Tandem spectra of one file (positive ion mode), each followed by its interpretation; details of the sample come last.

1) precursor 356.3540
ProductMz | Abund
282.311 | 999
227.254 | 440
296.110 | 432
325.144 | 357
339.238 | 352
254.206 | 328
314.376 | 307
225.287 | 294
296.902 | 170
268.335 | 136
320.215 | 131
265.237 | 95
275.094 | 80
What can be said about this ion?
Best ion formula, uncertain: C22H46NO2+. A better scan would help confirm this. Some main peaks are unassigned, so the spectrum may be mixed. Eluted at 2.2 min.

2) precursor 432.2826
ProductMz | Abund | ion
133.087 | 999 | C6H13O3+
177.113 | 317 | C8H17O4+
415.254 | 154 | 
236.882 | 64 | 
230.237 | 59 | 
221.140 | 44 | C10H21O5+
412.274 | 41 | 
366.410 | 40 | 
146.965 | 40 | 
160.925 | 39 | 
106.083 | 38 | 
107.063 | 37 | 
110.864 | 37 | 
170.803 | 36 | 
What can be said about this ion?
Likely Nonaethylene glycol, OCCOCCOCCOCCOCCOCCOCCOCCOCCO (C18H38O10, [M+NH4]+). Class: Organooxygen compounds. Eluted at 2.3 min.
Structure candidates for C18H38O10 [M+NH4]+, most likely first: Nonaethylene glycol, OCCOCCOCCOCCOCCOCCOCCOCCOCCO (0.89); other (0.11)

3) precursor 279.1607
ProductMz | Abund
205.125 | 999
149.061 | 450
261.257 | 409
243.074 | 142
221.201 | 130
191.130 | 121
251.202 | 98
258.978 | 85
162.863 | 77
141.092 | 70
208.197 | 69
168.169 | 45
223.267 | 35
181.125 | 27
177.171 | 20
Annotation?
Best ion formula, uncertain: C16H23O4+. A better scan would help confirm this. Some main peaks are unassigned, so the spectrum may be mixed. Eluted at 2.0 min.

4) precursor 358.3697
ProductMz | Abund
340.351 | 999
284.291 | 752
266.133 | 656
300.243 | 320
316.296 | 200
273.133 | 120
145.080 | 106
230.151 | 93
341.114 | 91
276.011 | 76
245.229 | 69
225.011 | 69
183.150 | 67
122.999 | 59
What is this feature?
Best ion formula, uncertain: C22H48NO2+. A better scan would help confirm this. Some main peaks are unassigned, so the spectrum may be mixed. Eluted at 1.9 min.

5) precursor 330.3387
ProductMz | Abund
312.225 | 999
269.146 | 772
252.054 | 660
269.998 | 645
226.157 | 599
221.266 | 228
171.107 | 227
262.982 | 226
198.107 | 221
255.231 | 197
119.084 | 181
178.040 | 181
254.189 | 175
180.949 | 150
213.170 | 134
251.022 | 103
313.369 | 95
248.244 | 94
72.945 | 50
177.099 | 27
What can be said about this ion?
Best ion formula, uncertain: C20H44NO2+. A better scan would help confirm this. Some main peaks are unassigned, so the spectrum may be mixed. Eluted at 1.8 min.

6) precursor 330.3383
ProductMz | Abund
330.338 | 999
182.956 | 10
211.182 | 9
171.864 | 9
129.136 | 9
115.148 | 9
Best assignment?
Best ion formula, uncertain: C20H44NO2+. Eluted at 2.2 min.

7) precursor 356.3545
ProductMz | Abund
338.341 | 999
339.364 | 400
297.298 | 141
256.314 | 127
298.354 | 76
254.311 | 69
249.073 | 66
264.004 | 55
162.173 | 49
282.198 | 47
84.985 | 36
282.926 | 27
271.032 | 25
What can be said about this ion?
Best ion formula, uncertain: C22H46NO2+. A better scan would help confirm this. Eluted at 1.8 min.

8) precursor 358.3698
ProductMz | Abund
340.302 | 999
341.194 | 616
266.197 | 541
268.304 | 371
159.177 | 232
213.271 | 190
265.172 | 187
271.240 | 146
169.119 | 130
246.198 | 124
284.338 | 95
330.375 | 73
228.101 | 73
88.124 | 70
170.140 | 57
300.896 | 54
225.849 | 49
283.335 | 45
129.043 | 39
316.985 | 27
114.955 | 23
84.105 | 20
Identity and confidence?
Best ion formula, uncertain: C22H48NO2+. A better scan would help confirm this. Some main peaks are unassigned, so the spectrum may be mixed. Eluted at 2.1 min.

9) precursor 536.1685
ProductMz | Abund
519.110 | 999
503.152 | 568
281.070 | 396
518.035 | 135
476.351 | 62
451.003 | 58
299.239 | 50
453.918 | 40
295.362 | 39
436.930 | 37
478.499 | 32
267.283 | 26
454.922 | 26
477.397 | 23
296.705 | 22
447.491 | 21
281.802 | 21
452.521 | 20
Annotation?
Likely siloxane background ion. A better scan would help confirm this. Eluted at 1.9 min.

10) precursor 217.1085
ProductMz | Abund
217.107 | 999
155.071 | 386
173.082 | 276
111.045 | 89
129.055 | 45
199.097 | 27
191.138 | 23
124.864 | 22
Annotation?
Tentative formulas, best first: C10H17O5+ (score 0.80, explains 86%). The first would be C10H16O5 as [M+H]+. Under C10H17O5+: main product ions: 199.097 C10H15O4+, 173.082 C8H13O4+, 155.071 C8H11O3+, 129.055 C6H9O3+, 111.045 C6H7O2+. Eluted at 1.8 min.

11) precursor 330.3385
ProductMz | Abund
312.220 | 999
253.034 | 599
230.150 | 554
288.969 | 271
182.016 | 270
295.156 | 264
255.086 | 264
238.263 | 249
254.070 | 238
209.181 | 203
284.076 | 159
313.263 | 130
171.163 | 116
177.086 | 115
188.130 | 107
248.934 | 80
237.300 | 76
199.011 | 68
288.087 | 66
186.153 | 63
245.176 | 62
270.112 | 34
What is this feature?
Best ion formula, uncertain: C20H44NO2+. A better scan would help confirm this. Some main peaks are unassigned, so the spectrum may be mixed. Eluted at 2.0 min.

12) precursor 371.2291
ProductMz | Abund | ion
133.087 | 999 | C6H13O3+
177.114 | 199 | C8H17O4+
310.205 | 166 | 
268.267 | 125 | 
129.056 | 68 | C6H9O3+
348.846 | 64 | 
284.722 | 64 | 
110.976 | 64 | 
201.182 | 59 | 
214.266 | 59 | 
140.890 | 57 | 
108.851 | 56 | 
244.301 | 56 | 
121.066 | 56 | C8H9O+
Which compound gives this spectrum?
The ion is C16H35O9+. A better scan would help confirm this. Eluted at 2.4 min.

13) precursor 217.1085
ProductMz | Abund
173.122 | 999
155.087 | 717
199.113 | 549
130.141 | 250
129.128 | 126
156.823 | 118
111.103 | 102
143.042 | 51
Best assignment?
Low-mass fragments fit 129.128 C8H17O+. Eluted at 1.8 min.

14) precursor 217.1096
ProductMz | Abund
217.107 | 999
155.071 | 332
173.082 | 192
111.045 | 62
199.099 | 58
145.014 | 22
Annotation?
Precursor loses H2O to 199.099. Low-mass fragments fit 173.082 C8H13O4+, 155.071 C8H11O3+, 145.014 C5H5O5+. Eluted at 2.1 min.

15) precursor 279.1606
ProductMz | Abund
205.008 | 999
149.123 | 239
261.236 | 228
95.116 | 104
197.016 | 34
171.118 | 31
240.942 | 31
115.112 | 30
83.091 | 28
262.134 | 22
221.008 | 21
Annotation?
Best ion formula, uncertain: C16H23O4+. A better scan would help confirm this. Some main peaks are unassigned, so the spectrum may be mixed. Eluted at 1.8 min.

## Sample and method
Species: Homo sapiens
Acquired on: LTQ Orbitrap Velos
Study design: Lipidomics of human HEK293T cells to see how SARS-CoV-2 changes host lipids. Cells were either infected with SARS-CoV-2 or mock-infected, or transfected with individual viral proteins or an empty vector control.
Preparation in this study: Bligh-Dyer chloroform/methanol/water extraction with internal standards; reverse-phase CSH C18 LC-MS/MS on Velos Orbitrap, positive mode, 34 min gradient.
Sample metadata: strain: HEK293T; treatment: viral protein NSP6 plasmid; material: cells; time: 48 h
Study: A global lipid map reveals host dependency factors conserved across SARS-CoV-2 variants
